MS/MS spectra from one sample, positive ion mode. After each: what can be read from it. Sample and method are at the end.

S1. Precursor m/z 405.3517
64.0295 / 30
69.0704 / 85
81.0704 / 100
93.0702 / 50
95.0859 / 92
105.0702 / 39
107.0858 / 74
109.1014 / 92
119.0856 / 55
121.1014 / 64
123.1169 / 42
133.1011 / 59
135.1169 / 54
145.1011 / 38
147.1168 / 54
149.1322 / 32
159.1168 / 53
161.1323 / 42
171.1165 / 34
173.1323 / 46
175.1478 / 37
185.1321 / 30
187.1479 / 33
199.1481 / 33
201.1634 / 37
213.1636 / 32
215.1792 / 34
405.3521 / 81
Small ions: 173.1323 C13H17+, 171.1165 C13H15+, 161.1323 C12H17+, 159.1168 C12H15+, 149.1322 C11H17+, 145.1011 C11H13+, 123.1169 C9H15+, 119.0856 C9H11+, 109.1014 C8H13+, 107.0858 C8H11+, 105.0702 C8H9+, 95.0859 C7H11+, 93.0702 C7H9+, 81.0704 C6H9+, 69.0704 C5H9+. No confident formula. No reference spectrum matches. Retention time: 6.8 min.

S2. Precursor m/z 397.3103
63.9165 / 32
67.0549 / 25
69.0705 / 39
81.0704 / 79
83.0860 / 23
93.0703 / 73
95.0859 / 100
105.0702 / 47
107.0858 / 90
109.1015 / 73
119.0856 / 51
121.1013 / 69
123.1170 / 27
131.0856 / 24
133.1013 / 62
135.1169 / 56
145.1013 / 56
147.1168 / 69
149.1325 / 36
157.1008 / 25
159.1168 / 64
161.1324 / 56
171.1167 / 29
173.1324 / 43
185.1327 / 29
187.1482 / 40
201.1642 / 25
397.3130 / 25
Small ions: 173.1324 C13H17+, 171.1167 C13H15+, 161.1324 C12H17+, 159.1168 C12H15+, 157.1008 C12H13+, 149.1325 C11H17+, 145.1013 C11H13+, 131.0856 C10H11+, 123.1170 C9H15+, 119.0856 C9H11+, 109.1015 C8H13+, 107.0858 C8H11+, 105.0702 C8H9+, 95.0859 C7H11+, 93.0703 C7H9+, 83.0860 C6H11+, 81.0704 C6H9+, 69.0705 C5H9+, 67.0549 C5H7+. No confident formula. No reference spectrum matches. Retention time: 6.8 min.

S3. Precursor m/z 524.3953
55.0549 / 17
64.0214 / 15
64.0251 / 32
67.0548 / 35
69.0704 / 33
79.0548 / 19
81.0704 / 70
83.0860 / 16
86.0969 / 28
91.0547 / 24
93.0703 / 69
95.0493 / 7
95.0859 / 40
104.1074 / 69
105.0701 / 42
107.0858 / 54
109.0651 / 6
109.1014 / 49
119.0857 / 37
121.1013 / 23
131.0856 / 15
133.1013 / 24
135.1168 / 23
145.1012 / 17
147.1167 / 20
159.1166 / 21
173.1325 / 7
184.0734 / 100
Small ions: 173.1325 C13H17+, 159.1166 C12H15+, 145.1012 C11H13+, 131.0856 C10H11+, 119.0857 C9H11+, 109.1014 C8H13+, 109.0651 C7H9O+, 107.0858 C8H11+, 105.0701 C8H9+, 104.1074 C5H14NO+, 95.0859 C7H11+, 95.0493 C6H7O+, 93.0703 C7H9+, 91.0547 C7H7+, 86.0969 C5H12N+, 83.0860 C6H11+, 81.0704 C6H9+, 79.0548 C6H7+, 69.0704 C5H9+, 67.0548 C5H7+, 55.0549 C4H7+. Often a marker: 104.1074 (choline), 91.0547 (benzyl or tropylium); isomers are possible. No confident formula. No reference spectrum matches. Retention time: 6.8 min.

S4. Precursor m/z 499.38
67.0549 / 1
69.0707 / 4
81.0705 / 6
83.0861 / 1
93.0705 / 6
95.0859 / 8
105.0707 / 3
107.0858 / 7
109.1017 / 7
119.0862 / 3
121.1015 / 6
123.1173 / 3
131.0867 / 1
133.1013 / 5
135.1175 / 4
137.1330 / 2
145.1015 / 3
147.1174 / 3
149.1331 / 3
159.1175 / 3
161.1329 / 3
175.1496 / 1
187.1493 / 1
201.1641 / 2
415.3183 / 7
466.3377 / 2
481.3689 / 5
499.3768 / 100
Small ions: 161.1329 C12H17+, 159.1175 C12H15+, 149.1331 C11H17+, 145.1015 C11H13+, 137.1330 C10H17+, 123.1173 C9H15+, 119.0862 C9H11+, 109.1017 C8H13+, 107.0858 C8H11+, 105.0707 C8H9+, 95.0859 C7H11+, 93.0705 C7H9+, 83.0861 C6H11+, 81.0705 C6H9+, 69.0707 C5H9+, 67.0549 C5H7+. No confident formula. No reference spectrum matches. Retention time: 6.8 min.

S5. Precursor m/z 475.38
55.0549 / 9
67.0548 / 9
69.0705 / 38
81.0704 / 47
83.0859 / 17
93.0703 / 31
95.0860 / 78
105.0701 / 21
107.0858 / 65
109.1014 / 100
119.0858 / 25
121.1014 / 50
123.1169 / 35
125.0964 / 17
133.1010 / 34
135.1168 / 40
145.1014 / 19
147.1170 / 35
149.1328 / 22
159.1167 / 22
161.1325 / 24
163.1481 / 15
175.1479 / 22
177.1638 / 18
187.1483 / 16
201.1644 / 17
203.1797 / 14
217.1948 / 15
Small ions: 163.1481 C12H19+, 161.1325 C12H17+, 159.1167 C12H15+, 149.1328 C11H17+, 145.1014 C11H13+, 125.0964 C8H13O+, 123.1169 C9H15+, 119.0858 C9H11+, 109.1014 C8H13+, 107.0858 C8H11+, 105.0701 C8H9+, 95.0860 C7H11+, 93.0703 C7H9+, 83.0859 C6H11+, 81.0704 C6H9+, 69.0705 C5H9+, 67.0548 C5H7+, 55.0549 C4H7+. No confident formula. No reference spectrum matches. Retention time: 6.8 min.

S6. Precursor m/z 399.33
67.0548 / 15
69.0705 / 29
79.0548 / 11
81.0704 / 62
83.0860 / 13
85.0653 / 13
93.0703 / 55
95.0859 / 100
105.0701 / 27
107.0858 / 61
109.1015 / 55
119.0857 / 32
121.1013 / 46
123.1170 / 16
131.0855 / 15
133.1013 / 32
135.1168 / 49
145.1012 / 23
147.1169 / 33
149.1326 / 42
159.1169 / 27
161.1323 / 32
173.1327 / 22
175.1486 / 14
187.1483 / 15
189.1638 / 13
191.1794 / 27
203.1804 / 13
Small ions: 173.1327 C13H17+, 161.1323 C12H17+, 159.1169 C12H15+, 149.1326 C11H17+, 145.1012 C11H13+, 131.0855 C10H11+, 123.1170 C9H15+, 119.0857 C9H11+, 109.1015 C8H13+, 107.0858 C8H11+, 105.0701 C8H9+, 95.0859 C7H11+, 93.0703 C7H9+, 85.0653 C5H9O+, 83.0860 C6H11+, 81.0704 C6H9+, 79.0548 C6H7+, 69.0705 C5H9+, 67.0548 C5H7+. No confident formula. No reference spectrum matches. Retention time: 6.9 min.

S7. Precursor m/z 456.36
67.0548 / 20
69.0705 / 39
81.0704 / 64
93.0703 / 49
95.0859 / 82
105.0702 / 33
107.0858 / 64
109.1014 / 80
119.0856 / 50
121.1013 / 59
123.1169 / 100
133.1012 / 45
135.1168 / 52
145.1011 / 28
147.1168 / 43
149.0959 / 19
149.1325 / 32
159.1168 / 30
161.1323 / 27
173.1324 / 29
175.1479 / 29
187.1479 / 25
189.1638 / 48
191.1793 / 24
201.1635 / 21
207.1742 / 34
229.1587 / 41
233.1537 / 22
Small ions: 173.1324 C13H17+, 161.1323 C12H17+, 159.1168 C12H15+, 149.1325 C11H17+, 145.1011 C11H13+, 123.1169 C9H15+, 119.0856 C9H11+, 109.1014 C8H13+, 107.0858 C8H11+, 105.0702 C8H9+, 95.0859 C7H11+, 93.0703 C7H9+, 81.0704 C6H9+, 69.0705 C5H9+, 67.0548 C5H7+. No confident formula. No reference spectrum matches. Retention time: 6.9 min.

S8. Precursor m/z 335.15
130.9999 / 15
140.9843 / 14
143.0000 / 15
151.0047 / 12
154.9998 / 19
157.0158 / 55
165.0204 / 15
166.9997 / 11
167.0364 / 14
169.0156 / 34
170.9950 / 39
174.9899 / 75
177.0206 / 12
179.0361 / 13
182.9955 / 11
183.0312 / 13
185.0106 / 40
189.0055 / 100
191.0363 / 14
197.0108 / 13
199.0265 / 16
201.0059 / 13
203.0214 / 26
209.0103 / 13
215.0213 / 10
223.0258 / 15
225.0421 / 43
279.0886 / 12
Reads as nickel adduct ion (NiC16H27N3O+). Retention time: 6.9 min.

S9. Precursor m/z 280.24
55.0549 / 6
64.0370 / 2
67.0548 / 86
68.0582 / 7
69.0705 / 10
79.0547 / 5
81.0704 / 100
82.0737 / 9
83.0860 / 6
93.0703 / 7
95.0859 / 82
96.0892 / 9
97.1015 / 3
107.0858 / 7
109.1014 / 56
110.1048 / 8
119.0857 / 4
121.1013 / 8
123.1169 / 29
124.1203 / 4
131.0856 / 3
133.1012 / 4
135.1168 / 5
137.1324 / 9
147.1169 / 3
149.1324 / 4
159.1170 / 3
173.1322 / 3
Small ions: 137.1324 C10H17+, 123.1169 C9H15+, 109.1014 C8H13+, 107.0858 C8H11+, 95.0859 C7H11+, 93.0703 C7H9+, 83.0860 C6H11+, 81.0704 C6H9+, 79.0547 C6H7+, 69.0705 C5H9+, 67.0548 C5H7+, 55.0549 C4H7+. No confident formula. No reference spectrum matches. Retention time: 6.9 min.

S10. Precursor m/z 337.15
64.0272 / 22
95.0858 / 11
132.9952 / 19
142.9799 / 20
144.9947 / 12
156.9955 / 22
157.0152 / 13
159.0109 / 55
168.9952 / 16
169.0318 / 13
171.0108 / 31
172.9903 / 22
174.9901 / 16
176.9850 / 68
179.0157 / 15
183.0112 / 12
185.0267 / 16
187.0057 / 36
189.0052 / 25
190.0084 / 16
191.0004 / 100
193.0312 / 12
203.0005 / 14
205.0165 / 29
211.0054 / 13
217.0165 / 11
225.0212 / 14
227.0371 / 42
Small ions: 95.0858 C7H11+. No confident formula. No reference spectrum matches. Retention time: 6.9 min.

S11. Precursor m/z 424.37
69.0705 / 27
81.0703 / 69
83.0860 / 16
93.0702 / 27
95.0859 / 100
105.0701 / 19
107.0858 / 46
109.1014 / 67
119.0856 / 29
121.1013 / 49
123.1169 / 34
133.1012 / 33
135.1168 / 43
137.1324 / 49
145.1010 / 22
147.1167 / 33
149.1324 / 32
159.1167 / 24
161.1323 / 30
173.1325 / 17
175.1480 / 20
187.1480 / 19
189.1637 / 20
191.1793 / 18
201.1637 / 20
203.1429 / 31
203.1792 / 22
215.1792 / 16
Small ions: 173.1325 C13H17+, 161.1323 C12H17+, 159.1167 C12H15+, 149.1324 C11H17+, 145.1010 C11H13+, 137.1324 C10H17+, 123.1169 C9H15+, 119.0856 C9H11+, 109.1014 C8H13+, 107.0858 C8H11+, 105.0701 C8H9+, 95.0859 C7H11+, 93.0702 C7H9+, 83.0860 C6H11+, 81.0703 C6H9+, 69.0705 C5H9+. No confident formula. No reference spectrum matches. Retention time: 7.0 min.

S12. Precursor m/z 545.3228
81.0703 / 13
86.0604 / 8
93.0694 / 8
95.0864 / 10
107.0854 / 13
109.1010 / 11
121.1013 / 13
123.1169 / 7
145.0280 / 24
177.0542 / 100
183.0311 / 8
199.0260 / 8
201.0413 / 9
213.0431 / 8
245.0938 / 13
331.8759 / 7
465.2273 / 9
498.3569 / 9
Small ions: 123.1169 C9H15+, 109.1010 C8H13+, 107.0854 C8H11+, 95.0864 C7H11+, 93.0694 C7H9+, 86.0604 C4H8NO+, 81.0703 C6H9+. No confident formula. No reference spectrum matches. Retention time: 7.0 min.

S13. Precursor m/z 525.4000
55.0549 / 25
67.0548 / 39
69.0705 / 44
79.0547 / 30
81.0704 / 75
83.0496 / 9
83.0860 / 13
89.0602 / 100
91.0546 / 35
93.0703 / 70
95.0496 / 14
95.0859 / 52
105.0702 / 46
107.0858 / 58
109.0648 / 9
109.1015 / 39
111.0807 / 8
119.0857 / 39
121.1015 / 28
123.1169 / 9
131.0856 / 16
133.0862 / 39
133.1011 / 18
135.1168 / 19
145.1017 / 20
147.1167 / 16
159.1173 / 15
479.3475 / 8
Small ions: 159.1173 C12H15+, 145.1017 C11H13+, 131.0856 C10H11+, 123.1169 C9H15+, 119.0857 C9H11+, 111.0807 C7H11O+, 109.1015 C8H13+, 109.0648 C7H9O+, 107.0858 C8H11+, 105.0702 C8H9+, 95.0859 C7H11+, 95.0496 C6H7O+, 93.0703 C7H9+, 91.0546 C7H7+, 89.0602 C4H9O2+, 83.0860 C6H11+, 83.0496 C5H7O+, 81.0704 C6H9+, 79.0547 C6H7+, 69.0705 C5H9+, 67.0548 C5H7+, 55.0549 C4H7+. Often a marker: 91.0546 (benzyl or tropylium), 89.0602 (polyethylene glycol unit); isomers are possible. No confident formula. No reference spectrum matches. Retention time: 7.0 min.

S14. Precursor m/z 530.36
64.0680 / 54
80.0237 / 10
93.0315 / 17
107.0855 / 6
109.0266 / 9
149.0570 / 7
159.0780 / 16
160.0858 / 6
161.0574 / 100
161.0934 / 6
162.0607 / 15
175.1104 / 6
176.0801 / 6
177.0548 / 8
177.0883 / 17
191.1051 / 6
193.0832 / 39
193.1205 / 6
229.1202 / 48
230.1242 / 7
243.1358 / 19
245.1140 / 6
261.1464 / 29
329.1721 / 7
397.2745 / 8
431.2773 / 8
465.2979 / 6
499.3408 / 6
Small ions: 107.0855 C8H11+, 80.0237 C3H2N3+. No confident formula. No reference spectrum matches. Retention time: 7.0 min.

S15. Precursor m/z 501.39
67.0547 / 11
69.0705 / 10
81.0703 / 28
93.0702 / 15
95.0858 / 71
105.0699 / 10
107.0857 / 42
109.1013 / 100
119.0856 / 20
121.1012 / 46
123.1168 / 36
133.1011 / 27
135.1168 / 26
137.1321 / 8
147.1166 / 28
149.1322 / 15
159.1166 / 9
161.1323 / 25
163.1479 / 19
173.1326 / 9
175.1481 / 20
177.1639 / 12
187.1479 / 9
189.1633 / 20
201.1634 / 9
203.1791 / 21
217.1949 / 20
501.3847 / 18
Small ions: 173.1326 C13H17+, 163.1479 C12H19+, 161.1323 C12H17+, 159.1166 C12H15+, 149.1322 C11H17+, 137.1321 C10H17+, 123.1168 C9H15+, 119.0856 C9H11+, 109.1013 C8H13+, 107.0857 C8H11+, 105.0699 C8H9+, 95.0858 C7H11+, 93.0702 C7H9+, 81.0703 C6H9+, 69.0705 C5H9+, 67.0547 C5H7+. No confident formula. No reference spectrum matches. Retention time: 7.1 min.

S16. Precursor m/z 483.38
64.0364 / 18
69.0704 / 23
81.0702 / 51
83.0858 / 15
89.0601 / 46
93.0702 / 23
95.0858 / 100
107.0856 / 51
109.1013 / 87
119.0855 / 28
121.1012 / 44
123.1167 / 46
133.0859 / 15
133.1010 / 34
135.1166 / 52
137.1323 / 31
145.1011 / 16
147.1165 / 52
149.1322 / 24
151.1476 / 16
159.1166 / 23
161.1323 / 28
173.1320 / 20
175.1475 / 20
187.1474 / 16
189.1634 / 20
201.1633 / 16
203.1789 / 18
Small ions: 173.1320 C13H17+, 161.1323 C12H17+, 159.1166 C12H15+, 151.1476 C11H19+, 149.1322 C11H17+, 145.1011 C11H13+, 137.1323 C10H17+, 123.1167 C9H15+, 119.0855 C9H11+, 109.1013 C8H13+, 107.0856 C8H11+, 95.0858 C7H11+, 93.0702 C7H9+, 89.0601 C4H9O2+, 83.0858 C6H11+, 81.0702 C6H9+, 69.0704 C5H9+. Often a marker: 89.0601 (polyethylene glycol unit); isomers are possible. No confident formula. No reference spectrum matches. Retention time: 7.1 min.

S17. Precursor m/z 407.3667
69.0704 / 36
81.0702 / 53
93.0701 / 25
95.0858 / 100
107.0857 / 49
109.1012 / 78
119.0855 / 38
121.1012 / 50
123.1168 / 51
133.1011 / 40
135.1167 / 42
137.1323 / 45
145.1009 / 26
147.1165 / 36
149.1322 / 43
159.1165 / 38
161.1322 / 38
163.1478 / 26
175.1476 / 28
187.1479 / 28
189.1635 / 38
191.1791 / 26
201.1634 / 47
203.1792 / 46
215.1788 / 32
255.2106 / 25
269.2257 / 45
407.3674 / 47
Small ions: 163.1478 C12H19+, 161.1322 C12H17+, 159.1165 C12H15+, 149.1322 C11H17+, 145.1009 C11H13+, 137.1323 C10H17+, 123.1168 C9H15+, 119.0855 C9H11+, 109.1012 C8H13+, 107.0857 C8H11+, 95.0858 C7H11+, 93.0701 C7H9+, 81.0702 C6H9+, 69.0704 C5H9+. No confident formula. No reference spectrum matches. Retention time: 7.1 min.

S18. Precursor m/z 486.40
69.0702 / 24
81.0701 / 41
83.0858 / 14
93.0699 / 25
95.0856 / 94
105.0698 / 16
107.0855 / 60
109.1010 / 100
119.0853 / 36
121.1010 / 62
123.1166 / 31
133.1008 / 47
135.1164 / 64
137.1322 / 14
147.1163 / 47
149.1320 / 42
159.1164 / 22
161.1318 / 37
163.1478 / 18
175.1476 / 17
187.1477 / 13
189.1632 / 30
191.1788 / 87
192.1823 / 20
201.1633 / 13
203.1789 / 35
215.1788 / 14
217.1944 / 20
Ion formula probably C32H53O3+. What was isolated is the M+1 isotope of that ion. Retention time: 7.1 min.

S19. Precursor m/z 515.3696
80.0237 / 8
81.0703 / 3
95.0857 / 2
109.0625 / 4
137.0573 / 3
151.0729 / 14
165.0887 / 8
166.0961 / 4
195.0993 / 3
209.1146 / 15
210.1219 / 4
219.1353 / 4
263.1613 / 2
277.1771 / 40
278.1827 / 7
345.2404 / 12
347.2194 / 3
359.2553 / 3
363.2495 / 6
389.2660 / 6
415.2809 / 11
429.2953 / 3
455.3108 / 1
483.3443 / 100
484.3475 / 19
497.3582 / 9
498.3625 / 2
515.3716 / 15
Small ions: 80.0237 C3H2N3+. No confident formula. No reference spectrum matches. Retention time: 7.2 min.

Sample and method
Species: Euphorbiaceae
Instrument: Q-Exactive Plus
Study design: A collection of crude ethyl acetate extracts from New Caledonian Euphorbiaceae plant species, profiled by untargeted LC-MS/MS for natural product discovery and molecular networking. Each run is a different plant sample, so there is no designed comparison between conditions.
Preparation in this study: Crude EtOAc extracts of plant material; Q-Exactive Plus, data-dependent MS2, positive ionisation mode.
Material: plant crude extract
Setting: New Caledonia
Method: Q-Exactive Plus, ddMS2, positive mode
Extract: ethyl acetate
Project: New Caledonian Euphorbiaceae part1
Repository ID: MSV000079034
